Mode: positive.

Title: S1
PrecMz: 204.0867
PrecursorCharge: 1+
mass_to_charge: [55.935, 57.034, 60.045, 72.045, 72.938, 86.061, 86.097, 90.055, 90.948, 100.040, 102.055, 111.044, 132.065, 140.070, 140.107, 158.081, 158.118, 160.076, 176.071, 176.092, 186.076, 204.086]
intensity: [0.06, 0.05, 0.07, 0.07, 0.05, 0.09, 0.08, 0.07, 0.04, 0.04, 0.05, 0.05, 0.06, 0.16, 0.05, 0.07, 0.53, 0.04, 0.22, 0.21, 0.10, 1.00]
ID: The ion is C8H14NO5+. Eluted at 21 s.
Assigned peaks: 204.086 C8H14NO5+ precursor; 186.076 C8H12NO4+ (H2O lost); 176.092 C7H14NO4+ (CO lost); 158.081 C7H12NO3+ (CH2O2 lost); 140.070 C7H10NO2+ (CH2O2 + H2O lost); 132.065 C5H10NO3+ (C3H4O2 lost); 111.044 C6H7O2+ (C2H7NO3 lost); 102.055 C4H8NO2+; 100.040 C4H6NO2+; 90.055 C3H8NO2+; 86.097 C5H12N+; 86.061 C4H8NO+; 72.045 C3H6NO+; 60.045 C2H6NO+; 57.034 C3H5O+

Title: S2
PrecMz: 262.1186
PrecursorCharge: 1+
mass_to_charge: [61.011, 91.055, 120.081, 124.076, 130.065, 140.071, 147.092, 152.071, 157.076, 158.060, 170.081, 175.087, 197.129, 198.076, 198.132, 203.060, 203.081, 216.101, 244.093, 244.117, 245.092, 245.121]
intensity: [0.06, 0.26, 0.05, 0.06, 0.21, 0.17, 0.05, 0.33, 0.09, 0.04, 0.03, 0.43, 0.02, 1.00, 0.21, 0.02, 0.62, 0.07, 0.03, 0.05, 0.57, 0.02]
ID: Ion C13H16N3O3+, likely [M+H]+ of C13H15N3O3; structure open. Eluted at 30 s.
Assigned peaks: 245.092 C13H13N2O3+ (NH3 lost); 203.081 C11H11N2O2+ (C2H5NO lost); 175.087 C10H11N2O+ (C3H5NO2 lost); 157.076 C10H9N2+; 152.071 C8H10NO2+; 147.092 C9H11N2+; 140.071 C7H10NO2+; 130.065 C9H8N+; 124.076 C7H10NO+; 120.081 C8H10N+; 91.055 C7H7+

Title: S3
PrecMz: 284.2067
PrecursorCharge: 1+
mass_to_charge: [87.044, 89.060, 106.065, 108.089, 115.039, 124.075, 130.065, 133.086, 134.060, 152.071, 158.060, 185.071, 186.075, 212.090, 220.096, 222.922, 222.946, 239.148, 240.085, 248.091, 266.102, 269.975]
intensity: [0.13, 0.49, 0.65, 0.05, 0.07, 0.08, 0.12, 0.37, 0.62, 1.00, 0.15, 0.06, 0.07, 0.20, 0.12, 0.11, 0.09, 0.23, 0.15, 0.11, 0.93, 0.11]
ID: Best ion formula, uncertain: C12H30NO6+. The call may need more than this one scan. Eluted at 33 s.

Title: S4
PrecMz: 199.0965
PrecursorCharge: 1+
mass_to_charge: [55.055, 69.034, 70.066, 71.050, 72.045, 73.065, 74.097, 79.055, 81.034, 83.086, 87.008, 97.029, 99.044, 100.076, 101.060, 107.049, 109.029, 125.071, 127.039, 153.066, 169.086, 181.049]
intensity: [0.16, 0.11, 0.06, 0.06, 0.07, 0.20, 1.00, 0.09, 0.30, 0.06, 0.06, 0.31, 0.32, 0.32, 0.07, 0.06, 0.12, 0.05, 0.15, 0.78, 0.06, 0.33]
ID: The ion is C10H15O4+. Much of the strong signal is not assigned to this ion. Eluted at 35 s.

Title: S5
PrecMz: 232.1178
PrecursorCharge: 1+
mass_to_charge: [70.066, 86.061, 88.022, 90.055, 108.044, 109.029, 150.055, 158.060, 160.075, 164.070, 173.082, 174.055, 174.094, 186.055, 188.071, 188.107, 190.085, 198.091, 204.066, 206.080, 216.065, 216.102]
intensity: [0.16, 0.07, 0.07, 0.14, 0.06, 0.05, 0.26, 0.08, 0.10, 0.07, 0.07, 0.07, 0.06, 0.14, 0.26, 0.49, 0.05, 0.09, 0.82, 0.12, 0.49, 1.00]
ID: The ion is C10H18NO5+. A better scan would help confirm this. Much of the strong signal is not assigned to this ion. Eluted at 36 s.

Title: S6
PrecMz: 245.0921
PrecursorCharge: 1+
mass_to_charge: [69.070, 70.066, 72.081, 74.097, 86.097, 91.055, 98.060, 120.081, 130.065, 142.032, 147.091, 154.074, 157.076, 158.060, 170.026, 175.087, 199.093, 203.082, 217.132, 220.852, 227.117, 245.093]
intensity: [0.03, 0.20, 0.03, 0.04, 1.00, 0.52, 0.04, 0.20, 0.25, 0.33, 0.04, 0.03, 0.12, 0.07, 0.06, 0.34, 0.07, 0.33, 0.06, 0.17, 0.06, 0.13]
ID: The ion is C13H13N2O3+. May be an in-source fragment. Eluted at 45 s.
Assigned peaks: 245.093 C13H13N2O3+ precursor; 203.082 C11H11N2O2+ (C2H2O lost); 175.087 C10H11N2O+ (C3H2O2 lost); 158.060 C10H8NO+ (C3H5NO2 lost); 157.076 C10H9N2+ (C3H4O3 lost); 147.091 C9H11N2+ (C4H2O3 lost); 130.065 C9H8N+; 120.081 C8H10N+; 98.060 C5H8NO+; 91.055 C7H7+; 70.066 C4H8N+

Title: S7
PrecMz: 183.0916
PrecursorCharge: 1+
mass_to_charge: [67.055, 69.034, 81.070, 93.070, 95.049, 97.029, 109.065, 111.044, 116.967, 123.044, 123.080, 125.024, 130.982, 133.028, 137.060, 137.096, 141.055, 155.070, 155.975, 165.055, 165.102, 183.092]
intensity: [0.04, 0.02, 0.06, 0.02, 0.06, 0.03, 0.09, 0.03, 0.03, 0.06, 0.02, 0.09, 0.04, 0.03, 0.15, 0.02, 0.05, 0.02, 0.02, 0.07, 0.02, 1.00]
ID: Low-mass fragments fit 81.070 C6H9+. Eluted at 47 s.

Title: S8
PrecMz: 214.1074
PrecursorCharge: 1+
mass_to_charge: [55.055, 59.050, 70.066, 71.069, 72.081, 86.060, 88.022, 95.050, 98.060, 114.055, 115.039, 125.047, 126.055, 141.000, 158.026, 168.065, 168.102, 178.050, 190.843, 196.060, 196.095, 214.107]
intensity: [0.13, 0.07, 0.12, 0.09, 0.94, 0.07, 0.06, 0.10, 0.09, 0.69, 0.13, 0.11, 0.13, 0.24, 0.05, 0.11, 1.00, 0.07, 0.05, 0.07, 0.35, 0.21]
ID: [M+H]+ of C10H15NO4; a weak lead is 3-oxo-C6-homoserine lactone, CCCC(=O)CC(=O)NC1CCOC1=O or something close to it. Likely class: Carboxylic acids and derivatives. A better scan would help confirm this. Eluted at 49 s.
Assigned peaks: 214.107 C10H16NO4+ precursor; 168.102 C9H14NO2+ (CH2O2 lost); 168.065 C8H10NO3+ (C2H6O lost); 126.055 C6H8NO2+ (C4H8O2 lost); 125.047 C6H7NO2+•; 115.039 C5H7O3+ (C5H9NO lost); 114.055 C5H8NO2+; 98.060 C5H8NO+; 95.050 C6H7O+; 86.060 C4H8NO+; 72.081 C4H10N+; 70.066 C4H8N+; 59.050 C3H7O+; 55.055 C4H7+
Structure candidates for C10H15NO4 [M+H]+, most likely first: 3-oxo-C6-homoserine lactone, CCCC(=O)CC(=O)NC1CCOC1=O, p=0.47; C#CCCCC(=O)NC(C(=O)O)C(C)O (in silico), p=0.05; 5-oxo-N-[(3S)-2-oxooxolan-3-yl]hexanamide, CC(=O)CCCC(=O)NC1CCOC1=O, p=0.05; 4-methyl-3-oxo-N-[(3S)-2-oxooxolan-3-yl]pentanamide, CC(C)C(=O)CC(=O)NC1CCOC1=O, p=0.04; something else, p=0.39

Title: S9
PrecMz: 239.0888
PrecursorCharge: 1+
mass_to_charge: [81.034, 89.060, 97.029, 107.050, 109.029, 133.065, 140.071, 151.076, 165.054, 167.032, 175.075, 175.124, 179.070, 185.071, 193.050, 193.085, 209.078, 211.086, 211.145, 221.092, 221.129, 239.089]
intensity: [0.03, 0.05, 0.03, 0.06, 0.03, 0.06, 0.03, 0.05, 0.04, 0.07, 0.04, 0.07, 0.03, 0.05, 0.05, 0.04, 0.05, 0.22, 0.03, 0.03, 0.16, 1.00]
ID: Best ion formula, uncertain: C10H16NaO5+. The call may need more than this one scan. Eluted at 50 s.

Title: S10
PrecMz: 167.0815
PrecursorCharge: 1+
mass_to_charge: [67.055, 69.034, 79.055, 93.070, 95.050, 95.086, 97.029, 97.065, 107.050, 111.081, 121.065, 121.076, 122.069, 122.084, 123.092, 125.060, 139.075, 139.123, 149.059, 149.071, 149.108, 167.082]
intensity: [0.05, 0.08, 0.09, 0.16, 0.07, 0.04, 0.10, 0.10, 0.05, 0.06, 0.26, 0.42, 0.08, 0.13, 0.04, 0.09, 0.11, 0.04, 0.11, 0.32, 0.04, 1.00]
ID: Best ion formula, uncertain: C8H11N2O2+. The call may need more than this one scan. Eluted at 54 s.
Assigned peaks: 167.082 C8H11N2O2+ precursor; 149.071 C8H9N2O+ (H2O lost); 125.060 C7H9O2+ (CH2N2 lost); 123.092 C7H11N2+ (CO2 lost); 122.084 C7H10N2+•; 121.076 C7H9N2+ (CH2O2 lost); 111.081 C7H11O+ (CN2O lost); 107.050 C7H7O+ (CH4N2O lost); 97.065 C6H9O+ (C2H2N2O lost); 97.029 C5H5O2+ (C3H6N2 lost); 95.086 C7H11+ (CN2O2 lost); 95.050 C6H7O+ (C2H4N2O lost); 93.070 C7H9+ (CH2N2O2 lost); 79.055 C6H7+ (C2H4N2O2 lost); 69.034 C4H5O+ (C4H6N2O lost); 67.055 C5H7+

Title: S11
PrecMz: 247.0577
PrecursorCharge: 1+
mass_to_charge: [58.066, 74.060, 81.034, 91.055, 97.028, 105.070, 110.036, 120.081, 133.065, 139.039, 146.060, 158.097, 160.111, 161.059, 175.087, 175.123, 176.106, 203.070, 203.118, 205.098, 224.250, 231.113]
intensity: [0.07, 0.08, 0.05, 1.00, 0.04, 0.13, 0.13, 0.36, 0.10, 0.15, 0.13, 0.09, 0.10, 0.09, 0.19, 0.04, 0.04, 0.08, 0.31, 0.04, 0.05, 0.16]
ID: Low-mass fragments fit 105.070 C8H9+, 91.055 C7H7+, 81.034 C5H5O+, 74.060 C3H8NO+, 58.066 C3H8N+. Commonly read as 91.055 (benzyl or tropylium), though other structures fit. Eluted at 54 s.

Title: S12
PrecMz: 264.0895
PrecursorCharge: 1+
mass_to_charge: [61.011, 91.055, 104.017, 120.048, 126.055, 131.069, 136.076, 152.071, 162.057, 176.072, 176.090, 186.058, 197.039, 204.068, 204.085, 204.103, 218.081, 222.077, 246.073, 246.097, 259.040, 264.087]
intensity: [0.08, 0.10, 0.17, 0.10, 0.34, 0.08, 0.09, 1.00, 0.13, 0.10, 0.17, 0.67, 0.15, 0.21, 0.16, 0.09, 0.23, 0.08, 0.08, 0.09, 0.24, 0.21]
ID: Neutral losses: C2H4O2 to 204.068. Low-mass fragments fit 136.076 C8H10NO+, 126.055 C6H8NO2+. Candidate ion formulas, none certain: C10H18NO5S+ (score 0.16, explains 40%). Eluted at 59 s.

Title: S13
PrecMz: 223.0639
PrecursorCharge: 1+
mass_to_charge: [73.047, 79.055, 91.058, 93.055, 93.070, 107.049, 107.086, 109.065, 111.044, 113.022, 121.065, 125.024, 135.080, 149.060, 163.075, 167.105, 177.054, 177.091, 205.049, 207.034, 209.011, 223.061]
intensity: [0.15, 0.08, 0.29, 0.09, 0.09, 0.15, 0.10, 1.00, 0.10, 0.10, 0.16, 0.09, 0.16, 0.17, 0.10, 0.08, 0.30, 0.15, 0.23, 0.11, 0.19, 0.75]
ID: Low-mass fragments fit 121.065 C8H9O+, 109.065 C7H9O+, 107.086 C8H11+, 107.049 C7H7O+, 93.070 C7H9+, 93.055 C3H9O3+, 79.055 C6H7+. Eluted at 61 s.

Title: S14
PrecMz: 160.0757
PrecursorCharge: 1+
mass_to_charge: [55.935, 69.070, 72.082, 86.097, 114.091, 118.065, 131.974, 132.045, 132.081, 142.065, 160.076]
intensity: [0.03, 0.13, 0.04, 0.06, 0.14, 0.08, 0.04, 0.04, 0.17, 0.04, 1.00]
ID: Ion C10H10NO+, likely [M+H]+ of C10H9NO; structure open. Eluted at 70 s.

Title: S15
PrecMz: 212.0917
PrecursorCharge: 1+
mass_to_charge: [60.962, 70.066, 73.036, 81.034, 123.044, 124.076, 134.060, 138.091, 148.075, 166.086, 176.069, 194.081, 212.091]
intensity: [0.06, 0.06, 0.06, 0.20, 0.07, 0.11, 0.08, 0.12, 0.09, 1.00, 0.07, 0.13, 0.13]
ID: Ion C10H14NO4+, likely [M+H]+ of C10H13NO4; structure open. Eluted at 80 s.
Assigned peaks: 212.091 C10H14NO4+ precursor; 194.081 C10H12NO3+ (H2O lost); 166.086 C9H12NO2+ (CH2O2 lost); 138.091 C8H12NO+ (C2H2O3 lost); 134.060 C8H8NO+ (C2H6O3 lost); 124.076 C7H10NO+ (C3H4O3 lost); 123.044 C7H7O2+ (C3H7NO2 lost); 81.034 C5H5O+; 70.066 C4H8N+

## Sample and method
Organisms in the study include: Botrytis cinerea, Bacillus subtilis
Mass spectrometer: Q Exactive HF
Method: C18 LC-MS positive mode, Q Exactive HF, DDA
Dataset: Botrytis-Bacillus - Interaction
